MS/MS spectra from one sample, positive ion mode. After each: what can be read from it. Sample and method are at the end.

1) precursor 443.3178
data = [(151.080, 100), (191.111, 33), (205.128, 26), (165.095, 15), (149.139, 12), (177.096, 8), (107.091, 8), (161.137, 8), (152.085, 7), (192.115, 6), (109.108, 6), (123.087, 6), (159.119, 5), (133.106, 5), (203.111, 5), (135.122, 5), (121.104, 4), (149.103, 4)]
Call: Ion formula probably C28H43O4+. A better scan would help confirm this. Some main peaks are unassigned, so the spectrum may be mixed. RT 7.9 min.

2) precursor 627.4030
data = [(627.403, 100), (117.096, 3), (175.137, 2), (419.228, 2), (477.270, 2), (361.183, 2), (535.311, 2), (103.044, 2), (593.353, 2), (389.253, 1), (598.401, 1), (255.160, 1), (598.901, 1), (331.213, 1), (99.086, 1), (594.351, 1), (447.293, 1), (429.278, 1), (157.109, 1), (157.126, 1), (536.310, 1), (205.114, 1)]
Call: Small ions: 157.109 C6H13N4O+. RT 7.8 min.

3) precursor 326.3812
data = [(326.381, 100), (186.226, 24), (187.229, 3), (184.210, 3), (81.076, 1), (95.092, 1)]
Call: Ion formula probably C22H48N+. A better scan would help confirm this. RT 7.4 min.

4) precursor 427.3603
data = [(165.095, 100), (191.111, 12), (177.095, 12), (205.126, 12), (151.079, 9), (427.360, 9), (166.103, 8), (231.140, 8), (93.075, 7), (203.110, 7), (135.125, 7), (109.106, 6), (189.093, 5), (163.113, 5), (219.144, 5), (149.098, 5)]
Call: Ion formula probably C29H47O2+. A better scan would help confirm this. Some main peaks are unassigned, so the spectrum may be mixed. RT 8.3 min.

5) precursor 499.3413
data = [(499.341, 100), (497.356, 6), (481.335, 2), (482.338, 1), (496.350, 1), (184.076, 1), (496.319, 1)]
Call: Ion formula probably C29H48NaO5+. A better scan would help confirm this. RT 8.1 min.

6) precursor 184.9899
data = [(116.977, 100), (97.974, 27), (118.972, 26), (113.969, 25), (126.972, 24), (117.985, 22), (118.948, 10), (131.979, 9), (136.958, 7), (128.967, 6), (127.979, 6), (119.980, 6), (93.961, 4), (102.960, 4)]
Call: Likely inorganic or metal-containing ion. RT 12.4 min.

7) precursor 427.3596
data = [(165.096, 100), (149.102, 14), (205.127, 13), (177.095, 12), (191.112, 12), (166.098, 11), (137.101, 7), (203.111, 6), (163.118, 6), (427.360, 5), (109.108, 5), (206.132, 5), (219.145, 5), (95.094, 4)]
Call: The ion is C29H47O2+. A better scan would help confirm this. Some main peaks are unassigned, so the spectrum may be mixed. RT 8.3 min.

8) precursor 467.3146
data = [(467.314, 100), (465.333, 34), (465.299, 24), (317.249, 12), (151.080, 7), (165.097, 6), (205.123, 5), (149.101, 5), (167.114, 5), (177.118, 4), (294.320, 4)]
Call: Ion formula probably C28H44NaO4+. A better scan would help confirm this. RT 7.4 min.

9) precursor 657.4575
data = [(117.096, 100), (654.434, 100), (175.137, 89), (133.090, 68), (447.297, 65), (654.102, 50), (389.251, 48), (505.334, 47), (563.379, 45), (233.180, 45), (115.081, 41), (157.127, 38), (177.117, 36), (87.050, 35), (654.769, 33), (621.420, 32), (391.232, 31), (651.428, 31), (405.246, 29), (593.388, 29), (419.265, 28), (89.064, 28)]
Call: Ion formula probably C34H66NaO10+. The call may need more than this one scan. Some main peaks are unassigned, so the spectrum may be mixed. RT 9.6 min.

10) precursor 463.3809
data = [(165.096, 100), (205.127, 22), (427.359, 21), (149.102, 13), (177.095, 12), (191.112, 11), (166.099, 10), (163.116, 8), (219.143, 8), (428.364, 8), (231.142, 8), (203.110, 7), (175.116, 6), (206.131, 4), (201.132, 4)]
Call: Ion formula probably C29H51O4+. Another ion of the same compound would help confirm this. Some main peaks are unassigned, so the spectrum may be mixed. RT 8.3 min.

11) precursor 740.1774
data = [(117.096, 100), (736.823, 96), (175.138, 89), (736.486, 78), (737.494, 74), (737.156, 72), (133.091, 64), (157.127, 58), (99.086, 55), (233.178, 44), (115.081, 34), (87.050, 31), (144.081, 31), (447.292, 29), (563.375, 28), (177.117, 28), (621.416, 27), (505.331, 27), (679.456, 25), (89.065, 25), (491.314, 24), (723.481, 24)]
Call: Small ions: 144.081 C10H10N+. RT 9.8 min.

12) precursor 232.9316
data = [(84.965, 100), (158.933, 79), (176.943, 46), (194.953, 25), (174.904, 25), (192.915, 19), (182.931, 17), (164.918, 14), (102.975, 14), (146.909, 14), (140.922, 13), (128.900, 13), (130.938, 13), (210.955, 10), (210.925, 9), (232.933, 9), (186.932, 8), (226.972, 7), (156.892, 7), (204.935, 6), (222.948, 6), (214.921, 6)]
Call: Likely inorganic or metal-containing ion. RT 12.5 min.

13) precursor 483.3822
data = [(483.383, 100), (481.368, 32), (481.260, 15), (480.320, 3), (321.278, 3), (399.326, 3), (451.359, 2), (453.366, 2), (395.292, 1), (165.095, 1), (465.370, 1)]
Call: Ion formula probably C30H52NaO3+. A better scan would help confirm this. RT 8.2 min.

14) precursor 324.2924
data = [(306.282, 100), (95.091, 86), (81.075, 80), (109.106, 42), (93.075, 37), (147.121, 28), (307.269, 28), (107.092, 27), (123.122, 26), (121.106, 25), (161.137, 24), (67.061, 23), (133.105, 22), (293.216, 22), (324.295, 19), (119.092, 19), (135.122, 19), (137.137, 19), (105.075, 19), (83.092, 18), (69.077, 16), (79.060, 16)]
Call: Ion formula probably C20H38NO2+. A better scan would help confirm this. Some main peaks are unassigned, so the spectrum may be mixed. RT 7.3 min.

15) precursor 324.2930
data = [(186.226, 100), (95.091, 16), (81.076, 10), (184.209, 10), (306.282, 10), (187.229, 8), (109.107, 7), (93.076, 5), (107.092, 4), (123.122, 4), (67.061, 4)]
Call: The ion is C20H38NO2+. Some main peaks are unassigned, so the spectrum may be mixed. RT 7.3 min.

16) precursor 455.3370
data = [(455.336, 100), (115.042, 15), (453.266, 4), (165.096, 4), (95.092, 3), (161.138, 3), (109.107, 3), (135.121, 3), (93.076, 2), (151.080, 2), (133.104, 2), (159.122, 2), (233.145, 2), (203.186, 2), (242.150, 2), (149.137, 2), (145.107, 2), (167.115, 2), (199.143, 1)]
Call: Ion formula probably C24H48NaO6+. A better scan would help confirm this. RT 7.3 min.

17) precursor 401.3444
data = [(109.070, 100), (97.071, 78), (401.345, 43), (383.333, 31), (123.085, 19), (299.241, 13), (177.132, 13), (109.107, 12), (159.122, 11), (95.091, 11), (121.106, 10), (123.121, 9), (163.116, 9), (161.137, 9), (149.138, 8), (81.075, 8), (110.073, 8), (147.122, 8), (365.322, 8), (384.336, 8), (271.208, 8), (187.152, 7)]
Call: Ion C27H45O2+, likely [M+H]+ of C27H44O2; structure open. Some main peaks are unassigned, so the spectrum may be mixed. RT 8.2 min.

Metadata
Sample origin: Mus musculus
Instrument: impact
Preparation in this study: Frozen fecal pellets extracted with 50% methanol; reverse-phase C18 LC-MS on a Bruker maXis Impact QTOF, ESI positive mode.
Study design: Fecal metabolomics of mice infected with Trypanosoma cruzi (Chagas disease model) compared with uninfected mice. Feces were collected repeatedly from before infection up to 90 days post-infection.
Treatment: Trypanosoma cruzi infection (CL+Luc)
Material: feces
Time: day 14 post-infection
Extract: 50% methanol
Method: LC-MS C18 positive ESI, maXis Impact
Latitude and longitude as deposited: 32.84 N, 117.26 W
Infection phase: post
Health: Chagas disease (infected)
